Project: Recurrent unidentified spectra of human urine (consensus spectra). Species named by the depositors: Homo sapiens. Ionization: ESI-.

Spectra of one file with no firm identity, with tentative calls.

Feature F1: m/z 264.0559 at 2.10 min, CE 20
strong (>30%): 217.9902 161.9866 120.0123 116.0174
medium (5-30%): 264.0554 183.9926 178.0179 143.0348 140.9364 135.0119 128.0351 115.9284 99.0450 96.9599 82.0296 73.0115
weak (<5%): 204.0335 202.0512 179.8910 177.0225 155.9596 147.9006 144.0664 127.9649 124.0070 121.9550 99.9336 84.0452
Precursor loses C5H7NO3 to 135.0119. Candidate ion formulas, none certain: C9H14NO6S- (score 0.70, explains 88%). If right, neutral C9H15NO6S, [M-H]-. Under C9H14NO6S-: fragments: 183.9926 C3H6NO6S-, 178.0179 C5H8NO4S-, 161.9866 C4H4NO4S-, 143.0348 C6H7O4-, 135.0119 C4H7O3S-, 128.0351 C5H6NO3-, 124.0070 C2H6NO3S-, 120.0123 C3H6NO2S-, 116.0174 C4H6NOS-, 99.0450 C5H7O2-, 96.9599 HO4S-, 82.0296 C4H4NO-, 73.0115 C3H5S-.

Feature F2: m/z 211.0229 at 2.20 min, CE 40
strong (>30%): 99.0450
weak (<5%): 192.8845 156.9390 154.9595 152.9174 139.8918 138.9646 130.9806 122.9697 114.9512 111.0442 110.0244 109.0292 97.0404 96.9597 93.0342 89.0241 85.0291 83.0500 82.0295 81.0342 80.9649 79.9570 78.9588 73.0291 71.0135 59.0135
Candidate ion formulas, none certain: C5H11N2O3S2- (score 0.29, explains 76%).

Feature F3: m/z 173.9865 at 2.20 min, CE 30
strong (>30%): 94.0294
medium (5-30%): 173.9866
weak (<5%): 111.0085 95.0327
Ion C5H4NO4S-, likely [M-H]- of C5H5NO4S; structure open.
Annotated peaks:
  m/z 94.0294 C5H4NO-
  m/z 173.9866 C5H4NO4S- precursor

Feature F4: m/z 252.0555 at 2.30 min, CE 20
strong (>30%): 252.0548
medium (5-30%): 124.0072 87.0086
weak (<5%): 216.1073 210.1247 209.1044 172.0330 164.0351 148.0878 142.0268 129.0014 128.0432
Small ions: 87.0086 C3H3O3-. Candidate ion formulas, none certain: C8H14NO6S- (score 0.34, explains 64%).

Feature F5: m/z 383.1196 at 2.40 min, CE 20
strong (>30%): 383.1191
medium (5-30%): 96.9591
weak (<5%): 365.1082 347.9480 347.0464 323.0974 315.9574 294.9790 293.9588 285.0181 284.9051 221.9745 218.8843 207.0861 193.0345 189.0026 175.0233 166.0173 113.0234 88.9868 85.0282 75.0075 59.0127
Precursor loses H2O to 365.1082, C2H4O2 to 323.0974, C6H8O6 to 207.0861. Small ions: 75.0075 C2H3O3-, 59.0127 C2H3O2-.

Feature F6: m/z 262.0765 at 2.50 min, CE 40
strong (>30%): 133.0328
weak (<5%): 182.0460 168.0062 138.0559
Ion C10H16NO5S-, likely [M-H]- of C10H17NO5S; structure open. Likely class: Carboxylic acids and derivatives.
Annotated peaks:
  m/z 133.0328 C5H9O2S-

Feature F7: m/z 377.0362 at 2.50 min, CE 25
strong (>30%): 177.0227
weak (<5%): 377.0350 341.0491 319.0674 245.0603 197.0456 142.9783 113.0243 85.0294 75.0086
Candidate ion formulas, none certain: C17H14ClN2O4S- (score 0.10, explains 88%).

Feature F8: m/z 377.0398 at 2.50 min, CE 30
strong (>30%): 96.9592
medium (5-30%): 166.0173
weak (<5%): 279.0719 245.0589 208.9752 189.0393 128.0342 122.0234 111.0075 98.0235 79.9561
Candidate ion formulas, none certain: C15H13N4O4S2- (score 0.38, explains 100%).
